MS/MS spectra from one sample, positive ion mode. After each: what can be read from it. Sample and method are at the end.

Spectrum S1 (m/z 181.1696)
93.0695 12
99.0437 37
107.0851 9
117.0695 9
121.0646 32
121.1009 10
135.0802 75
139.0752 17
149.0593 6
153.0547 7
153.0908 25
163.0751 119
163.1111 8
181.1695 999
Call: Low-mass fragments fit 121.1009 C9H13+, 107.0851 C8H11+, 93.0695 C7H9+. Eluted at 226 s.

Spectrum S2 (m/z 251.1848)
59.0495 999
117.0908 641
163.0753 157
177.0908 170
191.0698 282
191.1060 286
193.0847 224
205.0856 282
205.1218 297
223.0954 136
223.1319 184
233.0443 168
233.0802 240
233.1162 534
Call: Ion C12H27O5+, likely [M+H]+ of C12H26O5; structure open. Eluted at 246 s.

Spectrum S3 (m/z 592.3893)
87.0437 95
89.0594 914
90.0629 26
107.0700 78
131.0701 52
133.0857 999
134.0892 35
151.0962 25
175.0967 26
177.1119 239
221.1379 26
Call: Ion C26H58NO13+, likely [M+NH4]+ of C26H54O13; structure open. Class: Organooxygen compounds. (p = 0.77). Eluted at 240 s.
Ranked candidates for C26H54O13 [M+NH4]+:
CCOCCOCCOCCOCCOCCOCCOCCOCCOCCOCCOCCOCCO: 43%
OCCOCCOCCOCCOCCOCCCCOCCOCCOCCOCCOCCOCCO: 5%
something else: 52%
Assigned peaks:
177.1119 = C8H17O4+
133.0857 = C6H13O3+
131.0701 = C6H11O3+
107.0700 = C4H11O3+
89.0594 = C4H9O2+
87.0437 = C4H7O2+

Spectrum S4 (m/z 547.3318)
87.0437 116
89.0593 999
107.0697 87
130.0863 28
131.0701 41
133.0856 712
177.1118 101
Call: Likely dodecaethylene glycol, OCCOCCOCCOCCOCCOCCOCCOCCOCCOCCOCCOCCO (C24H50O13, [M+H]+). Class: Organooxygen compounds. (p = 0.84). Eluted at 242 s.
Ranked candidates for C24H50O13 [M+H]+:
dodecaethylene glycol, OCCOCCOCCOCCOCCOCCOCCOCCOCCOCCOCCOCCO: 84%
something else: 16%
Assigned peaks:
177.1118 = C8H17O4+ (*CCOCCOCCOCCO)
133.0856 = C6H13O3+ (*CCOCCOCCO)
131.0701 = C6H11O3+
107.0697 = C4H11O3+ (*OCCOCCO)
89.0593 = C4H9O2+ (*CCOCCO)
87.0437 = C4H7O2+

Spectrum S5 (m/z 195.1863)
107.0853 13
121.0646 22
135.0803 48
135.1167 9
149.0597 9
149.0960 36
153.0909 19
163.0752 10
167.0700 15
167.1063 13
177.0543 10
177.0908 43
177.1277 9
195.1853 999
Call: Low-mass fragments fit 135.1167 C10H15+, 107.0853 C8H11+. Eluted at 268 s.

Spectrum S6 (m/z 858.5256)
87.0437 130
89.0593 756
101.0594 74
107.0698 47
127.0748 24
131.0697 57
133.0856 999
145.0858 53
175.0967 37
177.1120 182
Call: Ion formula probably C37H80NO20+. (p = 0.69). Eluted at 271 s.
Assigned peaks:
177.1120 = C8H17O4+
145.0858 = C7H13O3+
133.0856 = C6H13O3+
131.0697 = C6H11O3+
107.0698 = C4H11O3+
101.0594 = C5H9O2+
89.0593 = C4H9O2+
87.0437 = C4H7O2+

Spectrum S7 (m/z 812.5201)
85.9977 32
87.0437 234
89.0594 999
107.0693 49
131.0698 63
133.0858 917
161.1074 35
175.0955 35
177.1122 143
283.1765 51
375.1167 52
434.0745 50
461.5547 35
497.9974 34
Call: Ion C36H78NO18+, likely [M+NH4]+ of C36H74O18; structure open. Class: Organooxygen compounds. (p = 0.88). Eluted at 280 s.
Ranked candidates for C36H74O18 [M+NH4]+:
CCC(COCCOCCOCCOCCOCCO)(COCCOCCOCCOCCOCCO)COCCOCCOCCOCCOCCO: 30%
CCC(COCCOCCOCCOCCO)(COCCOCCOCCOCCO)COCCOCCOCCOCCOCCOCCOCCO (in silico): 5%
CCC(CO)(COCCOCCOCCOCCOCCOCCOCCO)COCCOCCOCCOCCOCCOCCOCCOCCO (in silico): 4%
something else: 61%
Assigned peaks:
177.1122 = C8H17O4+
133.0858 = C6H13O3+
131.0698 = C6H11O3+
107.0693 = C4H11O3+
89.0594 = C4H9O2+
87.0437 = C4H7O2+

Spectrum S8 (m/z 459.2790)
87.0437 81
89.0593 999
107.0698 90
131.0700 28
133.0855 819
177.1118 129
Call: Likely decaethylene glycol, OCCOCCOCCOCCOCCOCCOCCOCCOCCOCCO (C20H42O11, [M+H]+). Class: Organooxygen compounds. (p = 0.70). Eluted at 220 s.
Ranked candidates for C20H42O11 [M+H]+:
decaethylene glycol, OCCOCCOCCOCCOCCOCCOCCOCCOCCOCCO: 70%
something else: 30%
Assigned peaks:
177.1118 = C8H17O4+ (*CCOCCOCCOCCO)
133.0855 = C6H13O3+ (*CCOCCOCCO)
107.0698 = C4H11O3+ (*OCCOCCO)
89.0593 = C4H9O2+ (*CCOCCO)
87.0437 = C4H7O2+

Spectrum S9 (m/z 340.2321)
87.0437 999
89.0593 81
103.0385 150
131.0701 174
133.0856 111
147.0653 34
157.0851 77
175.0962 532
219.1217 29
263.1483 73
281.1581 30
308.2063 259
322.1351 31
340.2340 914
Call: Ion formula probably C15H34NO7+. This scan alone may not settle the call. (p = 0.75). Eluted at 216 s.
Assigned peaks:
340.2340 = precursor
308.2063 = C14H30NO6+ (loss of CH4O)
263.1483 = C12H23O6+ (loss of C3H11NO)
175.0962 = C8H15O4+ (loss of C7H19NO3)
157.0851 = C8H13O3+ (loss of C7H21NO4)
133.0856 = C6H13O3+
131.0701 = C6H11O3+
103.0385 = C4H7O3+
89.0593 = C4H9O2+
87.0437 = C4H7O2+

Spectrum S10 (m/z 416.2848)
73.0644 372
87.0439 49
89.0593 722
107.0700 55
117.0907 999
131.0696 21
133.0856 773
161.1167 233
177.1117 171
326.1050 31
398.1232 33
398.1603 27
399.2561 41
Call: Likely 3,6,9,12,15,18,21,24-octaoxahexacosan-1-ol, CCOCCOCCOCCOCCOCCOCCOCCOCCO (C18H38O9, [M+NH4]+). (p = 0.73). Eluted at 261 s.
Ranked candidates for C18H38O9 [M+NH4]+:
3,6,9,12,15,18,21,24-octaoxahexacosan-1-ol, CCOCCOCCOCCOCCOCCOCCOCCOCCO: 73%
something else: 27%
Assigned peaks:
177.1117 = C8H17O4+
161.1167 = C8H17O3+ (*CCOCCOCCOCC)
133.0856 = C6H13O3+
117.0907 = C6H13O2+ (*CCOCCOCC)
107.0700 = C4H11O3+ (*OCCOCCO)
89.0593 = C4H9O2+
87.0439 = C4H7O2+
73.0644 = C4H9O+ (*CCOCC)

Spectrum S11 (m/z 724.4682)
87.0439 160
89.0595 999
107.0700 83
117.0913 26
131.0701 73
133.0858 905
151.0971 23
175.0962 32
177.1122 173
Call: Ion formula probably C32H70NO16+. (p = 0.59). Eluted at 266 s.
Ranked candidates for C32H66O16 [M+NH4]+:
OCCOCCOCCOCCOCCOCCOCCOCCCCOCCOCCOCCOCCOCCOCCOCCO (in silico): 11%
CCOCCOCCOCCOCCOCCOCCOCCOCCOCCOCCOCCOCCOCCOCCOCCO: 4%
something else: 85%
Assigned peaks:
177.1122 = C8H17O4+
133.0858 = C6H13O3+
131.0701 = C6H11O3+
107.0700 = C4H11O3+
89.0595 = C4H9O2+
87.0439 = C4H7O2+

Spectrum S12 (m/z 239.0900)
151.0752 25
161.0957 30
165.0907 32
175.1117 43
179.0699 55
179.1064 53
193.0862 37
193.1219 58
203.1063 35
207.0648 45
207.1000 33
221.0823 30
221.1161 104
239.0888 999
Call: Mass differences fit CH4O to 207.0648, C2H4O2 to 179.0699, C2H2O3 to 165.0907. Low-mass fragments fit 165.0907 C10H13O2+, 151.0752 C9H11O2+. Eluted at 281 s.

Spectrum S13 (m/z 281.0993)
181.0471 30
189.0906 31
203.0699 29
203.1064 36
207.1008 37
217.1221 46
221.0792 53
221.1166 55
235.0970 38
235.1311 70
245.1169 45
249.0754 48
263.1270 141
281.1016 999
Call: Ion formula probably C14H17O6+. Eluted at 275 s.

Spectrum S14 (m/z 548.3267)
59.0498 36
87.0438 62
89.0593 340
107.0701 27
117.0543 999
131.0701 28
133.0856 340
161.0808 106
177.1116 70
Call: Likely COC(=O)COCCOCCOCCOCCOCCOCCOCCOCCOCCOCCO (C23H46O13, [M+NH4]+). (p = 0.73). Eluted at 269 s.
Ranked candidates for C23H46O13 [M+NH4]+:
COC(=O)COCCOCCOCCOCCOCCOCCOCCOCCOCCOCCO: 73%
O=C(O)CCOCCOCCOCCOCCOCCOCCOCCOCCOCCOCCO: 4%
something else: 23%
Assigned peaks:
177.1116 = C8H17O4+ (*CCOCCOCCOCCO)
161.0808 = C7H13O4+
133.0856 = C6H13O3+ (*CCOCCOCCO)
117.0543 = C5H9O3+
89.0593 = C4H9O2+ (*CCOCCO)
87.0438 = C4H7O2+

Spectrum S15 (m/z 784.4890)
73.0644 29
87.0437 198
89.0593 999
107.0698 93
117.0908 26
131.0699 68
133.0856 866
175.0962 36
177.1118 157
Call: Likely HO-PEG17-OH, OCCOCCOCCOCCOCCOCCOCCOCCOCCOCCOCCOCCOCCOCCOCCOCCOCCO (C34H70O18, [M+NH4]+). Class: Organooxygen compounds. (p = 0.87). Eluted at 280 s.
Ranked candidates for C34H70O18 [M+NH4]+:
HO-PEG17-OH, OCCOCCOCCOCCOCCOCCOCCOCCOCCOCCOCCOCCOCCOCCOCCOCCOCCO: 87%
something else: 13%
Assigned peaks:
177.1118 = C8H17O4+ (*CCOCCOCCOCCO)
133.0856 = C6H13O3+ (*CCOCCOCCO)
131.0699 = C6H11O3+
107.0698 = C4H11O3+ (*OCCOCCO)
89.0593 = C4H9O2+ (*CCOCCO)
87.0437 = C4H7O2+

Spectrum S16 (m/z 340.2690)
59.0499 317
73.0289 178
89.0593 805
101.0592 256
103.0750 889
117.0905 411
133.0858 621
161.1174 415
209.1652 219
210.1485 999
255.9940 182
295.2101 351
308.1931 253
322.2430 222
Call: Ion formula probably C16H38NO6+. (p = 0.57). Eluted at 262 s.
Assigned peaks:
295.2101 = C14H31O6+ (loss of C2H7N)
161.1174 = C8H17O3+ (loss of C8H21NO3)
133.0858 = C6H13O3+
117.0905 = C6H13O2+
103.0750 = C5H11O2+
101.0592 = C5H9O2+
89.0593 = C4H9O2+
73.0289 = C3H5O2+
59.0499 = C3H7O+

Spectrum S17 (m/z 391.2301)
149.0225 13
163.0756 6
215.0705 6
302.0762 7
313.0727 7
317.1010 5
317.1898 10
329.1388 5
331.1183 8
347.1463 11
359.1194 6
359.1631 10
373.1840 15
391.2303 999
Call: Ion formula probably C17H36NaO8+. Another ion of the same compound would help confirm this. Eluted at 263 s.

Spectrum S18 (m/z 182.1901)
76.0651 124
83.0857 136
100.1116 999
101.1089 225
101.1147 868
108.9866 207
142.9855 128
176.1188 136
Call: Composition C12H24N+; not identified further. Some main peaks are unassigned, so the spectrum may be mixed. Eluted at 240 s.

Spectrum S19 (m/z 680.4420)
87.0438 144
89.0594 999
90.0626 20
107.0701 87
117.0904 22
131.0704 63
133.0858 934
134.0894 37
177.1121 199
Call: Ion C30H66NO15+, likely [M+NH4]+ of C30H62O15; structure open. Class: Organooxygen compounds. (p = 0.87). Eluted at 258 s.
Ranked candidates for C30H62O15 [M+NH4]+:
CCOCCOCCOCCOCCOCCOCCOCCOCCOCCOCCOCCOCCOCCOCCO: 43%
OCCOCCOCCOCCOCCOCCOCCCCOCCOCCOCCOCCOCCOCCOCCO: 17%
something else: 40%
Assigned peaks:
177.1121 = C8H17O4+
133.0858 = C6H13O3+
131.0704 = C6H11O3+
107.0701 = C4H11O3+
89.0594 = C4H9O2+
87.0438 = C4H7O2+

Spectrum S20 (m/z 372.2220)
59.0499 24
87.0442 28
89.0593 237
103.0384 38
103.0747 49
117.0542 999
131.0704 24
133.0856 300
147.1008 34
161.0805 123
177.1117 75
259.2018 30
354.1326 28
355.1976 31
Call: Likely COC(=O)COCCOCCOCCOCCOCCOCCO (C15H30O9, [M+NH4]+). Class: Carboxylic acids and derivatives. (p = 0.73). Eluted at 221 s.
Ranked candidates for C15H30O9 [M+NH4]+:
COC(=O)COCCOCCOCCOCCOCCOCCO: 73%
O=C(O)CCOCCOCCOCCOCCOCCOCCO: 5%
something else: 22%
Assigned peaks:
177.1117 = C8H17O4+ (*CCOCCOCCOCCO)
161.0805 = C7H13O4+
133.0856 = C6H13O3+ (*CCOCCOCCO)
117.0542 = C5H9O3+
103.0747 = C5H11O2+
89.0593 = C4H9O2+ (*CCOCCO)

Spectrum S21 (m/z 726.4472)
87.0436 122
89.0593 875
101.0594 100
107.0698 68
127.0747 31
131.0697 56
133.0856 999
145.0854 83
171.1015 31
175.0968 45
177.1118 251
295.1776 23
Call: Ion C31H68NO17+, likely [M+NH4]+ of C31H64O17; structure open. (p = 0.81). Eluted at 252 s.
Ranked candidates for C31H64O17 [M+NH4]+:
OCCOCCOCCOCCOCCOCCOCCOCC(O)COCCOCCOCCOCCOCCOCCOCCO (in silico): 7%
OCCOCCOCCOCCOCCOCCOCCOCCOCC(O)COCCOCCOCCOCCOCCOCCO (in silico): 3%
something else: 90%
Assigned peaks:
177.1118 = C8H17O4+
175.0968 = C8H15O4+
145.0854 = C7H13O3+
133.0856 = C6H13O3+
131.0697 = C6H11O3+
107.0698 = C4H11O3+
101.0594 = C5H9O2+
89.0593 = C4H9O2+
87.0436 = C4H7O2+

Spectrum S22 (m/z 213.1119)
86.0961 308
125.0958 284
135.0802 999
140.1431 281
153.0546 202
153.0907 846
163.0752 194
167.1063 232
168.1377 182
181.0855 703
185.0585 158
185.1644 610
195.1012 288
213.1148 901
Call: Mass differences fit H2O to 195.1012, CH4O to 181.0855, CH2O2 to 167.1063, C2H4O2 to 153.0907. Low-mass fragments fit 167.1063 C10H15O2+, 153.0907 C9H13O2+, 153.0546 C8H9O3+, 135.0802 C9H11O+, 125.0958 C8H13O+. Eluted at 253 s.

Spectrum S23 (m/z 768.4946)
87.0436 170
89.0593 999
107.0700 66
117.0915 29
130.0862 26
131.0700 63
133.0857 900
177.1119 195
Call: Ion C34H74NO17+, likely [M+NH4]+ of C34H70O17; structure open. Class: Organooxygen compounds. (p = 0.90). Eluted at 273 s.
Ranked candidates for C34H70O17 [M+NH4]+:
CCC(CO)(COCCOCCOCCOCCOCCOCCOCCO)COCCOCCOCCOCCOCCOCCOCCO (in silico): 7%
CCC(COCCOCCOCCOCCO)(COCCOCCOCCOCCOCCO)COCCOCCOCCOCCOCCO (in silico): 4%
something else: 89%
Assigned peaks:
177.1119 = C8H17O4+
133.0857 = C6H13O3+
131.0700 = C6H11O3+
107.0700 = C4H11O3+
89.0593 = C4H9O2+
87.0436 = C4H7O2+

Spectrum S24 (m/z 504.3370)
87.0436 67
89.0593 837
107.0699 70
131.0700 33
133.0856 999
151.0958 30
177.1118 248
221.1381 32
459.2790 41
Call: [M+NH4]+ of C22H46O11; best candidate, uncertain: CCOCCOCCOCCOCCOCCOCCOCCOCCOCCOCCO. Class: Organooxygen compounds. (p = 0.64). Eluted at 217 s.
Ranked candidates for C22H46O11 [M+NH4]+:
CCOCCOCCOCCOCCOCCOCCOCCOCCOCCOCCO: 64%
OCCOCCOCCOCCOCCCCOCCOCCOCCOCCOCCO: 3%
something else: 33%
Assigned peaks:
459.2790 = C20H43O11+ (loss of C2H7N)
177.1118 = C8H17O4+
133.0856 = C6H13O3+
107.0699 = C4H11O3+
89.0593 = C4H9O2+
87.0436 = C4H7O2+

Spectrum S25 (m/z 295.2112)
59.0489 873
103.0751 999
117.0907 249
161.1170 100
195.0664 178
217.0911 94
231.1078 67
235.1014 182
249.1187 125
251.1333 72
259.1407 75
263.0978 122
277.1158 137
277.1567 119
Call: Ion C14H31O6+, likely [M+H]+ of C14H30O6; structure open. Class: Organooxygen compounds. This scan alone may not settle the call. (p = 0.88). Eluted at 267 s.
Assigned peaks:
161.1170 = C8H17O3+ (loss of C6H14O3)
117.0907 = C6H13O2+ (loss of C8H18O4)
103.0751 = C5H11O2+ (loss of C9H20O4)
59.0489 = C3H7O+

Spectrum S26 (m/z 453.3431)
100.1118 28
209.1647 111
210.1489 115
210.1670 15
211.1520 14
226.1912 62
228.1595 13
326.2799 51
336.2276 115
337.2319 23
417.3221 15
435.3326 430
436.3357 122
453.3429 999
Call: [M+H]+ of C24H44N4O4; best candidate, uncertain: O=C1CCCCC(=O)NCCCCCCNC(=O)CCCCC(=O)NCCCCCCN1. Class: Lactams. (p = 0.65). Eluted at 248 s.
Ranked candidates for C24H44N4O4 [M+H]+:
O=C1CCCCC(=O)NCCCCCCNC(=O)CCCCC(=O)NCCCCCCN1: 65%
O=C1CCCCCNC(=O)CCCCCNC(=O)CCCCCNC(=O)CCCCCN1: 8%
something else: 27%
Assigned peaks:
453.3429 = precursor
435.3326 = C24H43N4O3+ (loss of H2O)
336.2276 = C18H30N3O3+ (loss of C6H15NO)
326.2799 = C18H36N3O2+ (loss of C6H9NO2)
226.1912 = C12H24N3O+
210.1489 = C12H20NO2+
209.1647 = C12H21N2O+
100.1118 = C6H14N+

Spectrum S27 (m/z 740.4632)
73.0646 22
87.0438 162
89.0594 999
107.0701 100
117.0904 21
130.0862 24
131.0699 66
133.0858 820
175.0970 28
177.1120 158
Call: Likely HO-PEG16-OH, OCCOCCOCCOCCOCCOCCOCCOCCOCCOCCOCCOCCOCCOCCOCCOCCO (C32H66O17, [M+NH4]+). (p = 0.84). Eluted at 271 s.
Ranked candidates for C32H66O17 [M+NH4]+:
HO-PEG16-OH, OCCOCCOCCOCCOCCOCCOCCOCCOCCOCCOCCOCCOCCOCCOCCOCCO: 84%
something else: 16%
Assigned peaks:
177.1120 = C8H17O4+ (*CCOCCOCCOCCO)
133.0858 = C6H13O3+ (*CCOCCOCCO)
131.0699 = C6H11O3+
107.0701 = C4H11O3+ (*OCCOCCO)
89.0594 = C4H9O2+ (*CCOCCO)
87.0438 = C4H7O2+

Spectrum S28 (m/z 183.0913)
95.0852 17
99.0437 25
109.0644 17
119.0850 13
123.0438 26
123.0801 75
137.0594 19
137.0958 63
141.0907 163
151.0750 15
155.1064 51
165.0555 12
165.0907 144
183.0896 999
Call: Low-mass fragments fit 119.0850 C9H11+, 95.0852 C7H11+. Eluted at 219 s.

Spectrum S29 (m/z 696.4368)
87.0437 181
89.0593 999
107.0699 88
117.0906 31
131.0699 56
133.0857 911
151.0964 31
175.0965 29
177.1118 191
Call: Likely HO-PEG15-OH, OCCOCCOCCOCCOCCOCCOCCOCCOCCOCCOCCOCCOCCOCCOCCO (C30H62O16, [M+NH4]+). (p = 0.89). Eluted at 264 s.
Ranked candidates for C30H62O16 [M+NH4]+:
HO-PEG15-OH, OCCOCCOCCOCCOCCOCCOCCOCCOCCOCCOCCOCCOCCOCCOCCO: 89%
something else: 11%
Assigned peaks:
177.1118 = C8H17O4+ (*CCOCCOCCOCCO)
133.0857 = C6H13O3+ (*CCOCCOCCO)
131.0699 = C6H11O3+
107.0699 = C4H11O3+ (*OCCOCCO)
89.0593 = C4H9O2+ (*CCOCCO)
87.0437 = C4H7O2+

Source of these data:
Source given for the study: environmental samples
Instrument: LTQ Orbitrap Elite
Study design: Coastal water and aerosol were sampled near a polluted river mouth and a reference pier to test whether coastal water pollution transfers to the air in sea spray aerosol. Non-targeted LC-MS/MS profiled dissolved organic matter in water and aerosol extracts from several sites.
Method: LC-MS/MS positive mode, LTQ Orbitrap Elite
Latitude and longitude as deposited: 32.54 N, 117.12 W
Material: aerosol
Setting: coastal air
Site: Border Field
Study: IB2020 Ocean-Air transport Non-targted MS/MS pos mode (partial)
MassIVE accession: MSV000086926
